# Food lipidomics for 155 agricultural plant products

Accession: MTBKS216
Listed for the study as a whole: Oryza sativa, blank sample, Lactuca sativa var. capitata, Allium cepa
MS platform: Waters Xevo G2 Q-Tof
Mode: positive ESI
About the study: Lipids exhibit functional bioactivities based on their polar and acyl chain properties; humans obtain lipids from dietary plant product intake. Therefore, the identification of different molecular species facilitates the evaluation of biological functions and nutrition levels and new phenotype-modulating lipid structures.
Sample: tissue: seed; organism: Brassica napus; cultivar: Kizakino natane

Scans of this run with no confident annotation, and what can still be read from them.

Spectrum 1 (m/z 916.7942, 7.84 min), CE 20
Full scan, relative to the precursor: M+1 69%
60-100%: 605.5505 [C39H73O4+]	615.4941	619.5286 [C39H71O5+]
25-60%: 603.5327 [C39H71O4+]	606.5516	617.5126 [C39H69O5+]
5-25%: 259.2086	616.5010	620.5369 [C39H72O5+•]	881.7385
Annotation?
Best ion formula, uncertain: C57H106NO7+.

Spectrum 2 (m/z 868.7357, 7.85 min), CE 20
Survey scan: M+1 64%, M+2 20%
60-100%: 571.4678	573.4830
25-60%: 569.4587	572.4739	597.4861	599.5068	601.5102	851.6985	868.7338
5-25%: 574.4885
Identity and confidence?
Ion formula C55H98NO6+; adduct and structure open.

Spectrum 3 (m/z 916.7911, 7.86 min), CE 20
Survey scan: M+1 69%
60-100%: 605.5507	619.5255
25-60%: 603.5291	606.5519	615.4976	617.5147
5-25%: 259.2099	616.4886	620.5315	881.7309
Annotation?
Best ion formula, uncertain: C57H106NO7+. This scan alone may not settle the call.

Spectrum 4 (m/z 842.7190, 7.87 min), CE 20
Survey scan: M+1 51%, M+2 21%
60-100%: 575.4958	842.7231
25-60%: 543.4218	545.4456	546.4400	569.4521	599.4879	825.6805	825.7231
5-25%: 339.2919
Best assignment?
Ion formula C53H96NO6+; adduct and structure open. This scan alone may not settle the call.

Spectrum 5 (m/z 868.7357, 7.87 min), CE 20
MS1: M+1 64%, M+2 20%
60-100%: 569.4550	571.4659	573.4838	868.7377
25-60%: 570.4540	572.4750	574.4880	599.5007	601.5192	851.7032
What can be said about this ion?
Ion formula C55H98NO6+; adduct and structure open.

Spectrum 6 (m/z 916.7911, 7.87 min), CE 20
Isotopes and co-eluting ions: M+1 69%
60-100%: 619.5273 [C39H71O5+]
25-60%: 605.5475 [C39H73O4+]
5-25%: 259.2078	598.4792	603.5269	603.5495	606.5579	615.4950 [C39H67O5+]	617.5064	620.5433 [C35H74NO7+]
What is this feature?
Best ion formula, uncertain: C57H106NO7+.

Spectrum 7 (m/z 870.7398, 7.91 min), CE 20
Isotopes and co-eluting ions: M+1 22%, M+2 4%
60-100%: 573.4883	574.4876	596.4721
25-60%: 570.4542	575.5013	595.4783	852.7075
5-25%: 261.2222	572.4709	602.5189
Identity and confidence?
Ion formula C55H98NO6+; adduct and structure open. Likely class: Glycerolipids. The selected precursor is its M+2 isotope peak.

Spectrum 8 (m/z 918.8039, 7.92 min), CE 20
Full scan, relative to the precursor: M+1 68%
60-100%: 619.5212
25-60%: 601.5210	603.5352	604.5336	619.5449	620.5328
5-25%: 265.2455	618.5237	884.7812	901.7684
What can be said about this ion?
Best ion formula, uncertain: C57H108NO7+.

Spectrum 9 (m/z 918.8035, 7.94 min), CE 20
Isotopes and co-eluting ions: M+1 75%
60-100%: 603.5330 [C39H71O4+]	619.5289 [C39H71O5+]
25-60%: 601.5150	604.5378	620.5204
5-25%: 601.4832	602.5251 [C39H70O4+•]	620.5441 [C35H74NO7+]	901.7789	902.7897 [C57H106O7+•]
Which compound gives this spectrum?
Best ion formula, uncertain: C57H108NO7+. Likely class: Glycerolipids.

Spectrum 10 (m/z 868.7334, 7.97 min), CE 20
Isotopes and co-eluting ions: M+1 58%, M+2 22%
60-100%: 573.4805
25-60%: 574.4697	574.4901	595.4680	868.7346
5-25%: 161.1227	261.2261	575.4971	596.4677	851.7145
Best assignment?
Best ion formula, uncertain: C55H98NO6+. This scan alone may not settle the call.

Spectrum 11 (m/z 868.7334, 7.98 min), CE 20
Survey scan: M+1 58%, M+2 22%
60-100%: 573.4733 [C36H63NO4+•]	595.4621 [C38H61NO4+•]
25-60%: 573.5015	574.4969 [C37H66O4+•]	596.4735	851.7151 [C55H95O6+ loss of NH3]	868.7324 [precursor]
5-25%: 179.1481	261.2218 [C18H29O+]	852.7102 [C54H94NO6+ loss of CH4]
Best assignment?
Best ion formula, uncertain: C55H98NO6+. Likely class: Glycerolipids.

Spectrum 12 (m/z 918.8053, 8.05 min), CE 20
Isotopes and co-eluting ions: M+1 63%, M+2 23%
60-100%: 603.5322 [C39H71O4+]
25-60%: 601.5176 [C39H69O4+]	619.5201 [C38H69NO5+•]
5-25%: 493.3754 [C29H51NO5+•]	595.4756	602.5406	604.5297 [C38H70NO4+]	620.5392 [C39H72O5+•]	625.5098	884.7408
Which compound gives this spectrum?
Best ion formula, uncertain: C57H108NO7+. Likely class: Glycerolipids.

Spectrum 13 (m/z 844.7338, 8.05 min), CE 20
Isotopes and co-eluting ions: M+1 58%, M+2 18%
60-100%: 547.4683	599.4998 [C39H67O4+]
25-60%: 545.4562 [C35H61O4+]	548.4749	549.4863 [C35H65O4+]	573.4764 [C36H63NO4+•]	600.5081 [C39H68O4+•]	844.7242
5-25%: 550.4835 [C34H64NO4+]	571.4740 [C37H63O4+]
What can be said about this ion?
Ion formula C53H98NO6+; adduct and structure open. Likely class: Glycerolipids.

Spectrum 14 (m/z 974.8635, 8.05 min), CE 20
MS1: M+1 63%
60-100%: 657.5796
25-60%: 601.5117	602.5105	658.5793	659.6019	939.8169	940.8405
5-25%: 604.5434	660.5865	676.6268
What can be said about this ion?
Best ion formula, uncertain: C61H114NO7+. The selected precursor is its M+2 isotope peak.

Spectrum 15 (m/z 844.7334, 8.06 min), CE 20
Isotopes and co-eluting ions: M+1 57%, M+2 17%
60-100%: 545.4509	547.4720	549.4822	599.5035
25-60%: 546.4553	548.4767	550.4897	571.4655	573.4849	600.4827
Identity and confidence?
Ion formula C53H98NO6+; adduct and structure open. This scan alone may not settle the call.

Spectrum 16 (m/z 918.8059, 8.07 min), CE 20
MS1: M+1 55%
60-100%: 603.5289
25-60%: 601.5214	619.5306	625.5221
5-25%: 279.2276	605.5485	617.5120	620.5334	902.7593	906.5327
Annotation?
Ion formula C57H108NO7+; adduct and structure open. This scan alone may not settle the call.

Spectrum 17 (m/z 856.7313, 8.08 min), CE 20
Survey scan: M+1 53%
60-100%: 599.5155	600.5084 [C39H68O4+•]
25-60%: 339.2979	599.4862
5-25%: 121.1044	335.2555	557.4619	559.4655	561.4675	561.4995
What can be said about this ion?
Best ion formula, uncertain: C54H98NO6+.

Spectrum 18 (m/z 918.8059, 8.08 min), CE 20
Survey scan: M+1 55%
60-100%: 619.5417
25-60%: 139.1199	595.4720	601.5283	603.5187 [C35H71O7+]	617.5259	620.5520
5-25%: 605.5604	617.4901	619.5037
Annotation?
Ion formula C57H108NO7+; adduct and structure open. Likely class: Glycerolipids. This scan alone may not settle the call.

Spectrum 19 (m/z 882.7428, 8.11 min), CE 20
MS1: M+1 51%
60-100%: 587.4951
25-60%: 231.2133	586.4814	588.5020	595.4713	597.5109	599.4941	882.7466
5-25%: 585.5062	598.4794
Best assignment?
Unknown.

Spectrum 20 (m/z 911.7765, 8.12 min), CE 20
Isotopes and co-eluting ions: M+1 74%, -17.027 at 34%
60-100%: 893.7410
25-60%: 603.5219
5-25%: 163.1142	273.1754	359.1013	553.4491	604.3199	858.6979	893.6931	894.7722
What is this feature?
Ion formula C57H103N2O6+; adduct and structure open. This ion alone may not settle the call.

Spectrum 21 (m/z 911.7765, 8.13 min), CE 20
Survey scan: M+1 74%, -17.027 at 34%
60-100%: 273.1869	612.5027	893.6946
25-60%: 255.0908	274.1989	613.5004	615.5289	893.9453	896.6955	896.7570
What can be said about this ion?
Ion formula C57H103N2O6+; adduct and structure open. This ion alone may not settle the call.

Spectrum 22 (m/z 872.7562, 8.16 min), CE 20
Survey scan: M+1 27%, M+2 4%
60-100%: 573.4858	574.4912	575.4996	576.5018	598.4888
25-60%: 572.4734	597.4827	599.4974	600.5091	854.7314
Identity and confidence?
Ion formula C55H100NO6+; adduct and structure open. The selected precursor is its M+2 isotope peak.

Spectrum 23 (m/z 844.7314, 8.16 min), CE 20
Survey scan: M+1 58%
60-100%: 545.4565 [C35H61O4+]	571.4615 [C36H61NO4+•]	577.5115
25-60%: 548.4811 [C35H64O4+•]	571.4379	572.4764	573.4780 [C36H63NO4+•]	601.5163 [C39H69O4+]	844.7304 [precursor]
5-25%: 546.4406
Annotation?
Best ion formula, uncertain: C53H98NO6+. Likely class: Glycerolipids.

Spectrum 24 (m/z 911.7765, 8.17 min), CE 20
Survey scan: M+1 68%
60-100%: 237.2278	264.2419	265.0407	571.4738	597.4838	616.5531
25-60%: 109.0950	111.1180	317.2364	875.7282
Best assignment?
Ion formula C57H103N2O6+; adduct and structure open. This ion alone may not settle the call.

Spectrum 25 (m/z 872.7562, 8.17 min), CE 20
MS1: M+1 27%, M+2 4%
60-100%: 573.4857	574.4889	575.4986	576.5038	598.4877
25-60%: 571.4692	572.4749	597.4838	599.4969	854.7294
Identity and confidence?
Best ion formula, uncertain: C55H100NO6+. The selected precursor is its M+2 isotope peak.

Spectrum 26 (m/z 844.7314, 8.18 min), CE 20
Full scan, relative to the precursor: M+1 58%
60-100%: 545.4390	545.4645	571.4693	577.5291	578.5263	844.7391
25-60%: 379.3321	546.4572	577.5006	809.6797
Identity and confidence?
Best ion formula, uncertain: C53H98NO6+. This scan alone may not settle the call.

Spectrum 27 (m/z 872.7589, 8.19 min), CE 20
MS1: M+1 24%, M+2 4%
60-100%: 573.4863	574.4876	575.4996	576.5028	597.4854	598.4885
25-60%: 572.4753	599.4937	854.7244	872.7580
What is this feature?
Ion formula C55H100NO6+; adduct and structure open. The selected precursor is its M+2 isotope peak.

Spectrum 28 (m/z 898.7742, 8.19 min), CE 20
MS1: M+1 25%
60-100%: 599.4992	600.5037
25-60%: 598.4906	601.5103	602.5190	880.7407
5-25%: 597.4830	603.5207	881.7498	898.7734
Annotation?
Ion formula C57H102NO6+; adduct and structure open. The selected precursor is its M+2 isotope peak.

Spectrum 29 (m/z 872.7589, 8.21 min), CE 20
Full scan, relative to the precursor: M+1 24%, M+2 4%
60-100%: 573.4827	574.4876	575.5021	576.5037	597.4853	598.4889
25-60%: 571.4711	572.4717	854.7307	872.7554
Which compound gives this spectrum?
Ion formula C55H100NO6+; adduct and structure open. The selected precursor is its M+2 isotope peak.

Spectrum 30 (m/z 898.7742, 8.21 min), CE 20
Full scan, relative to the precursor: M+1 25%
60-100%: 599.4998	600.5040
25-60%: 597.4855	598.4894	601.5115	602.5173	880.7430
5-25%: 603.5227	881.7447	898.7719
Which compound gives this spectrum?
Ion formula C57H102NO6+; adduct and structure open. The selected precursor is its M+2 isotope peak.

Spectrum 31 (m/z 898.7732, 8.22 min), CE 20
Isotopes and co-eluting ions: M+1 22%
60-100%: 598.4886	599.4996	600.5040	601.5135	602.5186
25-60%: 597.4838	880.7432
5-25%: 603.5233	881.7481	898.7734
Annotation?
Ion formula C57H102NO6+; adduct and structure open. The selected precursor is its M+2 isotope peak.

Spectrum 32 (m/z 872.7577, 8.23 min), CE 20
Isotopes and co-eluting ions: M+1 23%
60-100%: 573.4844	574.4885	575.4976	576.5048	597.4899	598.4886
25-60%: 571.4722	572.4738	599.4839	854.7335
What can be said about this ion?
Ion formula C55H100NO6+; adduct and structure open. The selected precursor is its M+2 isotope peak.

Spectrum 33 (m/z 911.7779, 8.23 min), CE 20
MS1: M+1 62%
60-100%: 615.5441 [C39H71N2O3+]
25-60%: 119.0888	596.1946	597.4969 [C38H65N2O3+]	600.5202 [C35H70NO6+]	602.5389	875.6928	876.2154	879.7419
What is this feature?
Best ion formula, uncertain: C57H103N2O6+. This ion alone may not settle the call.

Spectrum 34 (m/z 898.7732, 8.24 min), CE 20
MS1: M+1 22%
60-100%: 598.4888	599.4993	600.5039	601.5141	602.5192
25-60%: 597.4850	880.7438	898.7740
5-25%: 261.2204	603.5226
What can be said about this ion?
Ion formula C57H102NO6+; adduct and structure open. The selected precursor is its M+2 isotope peak.
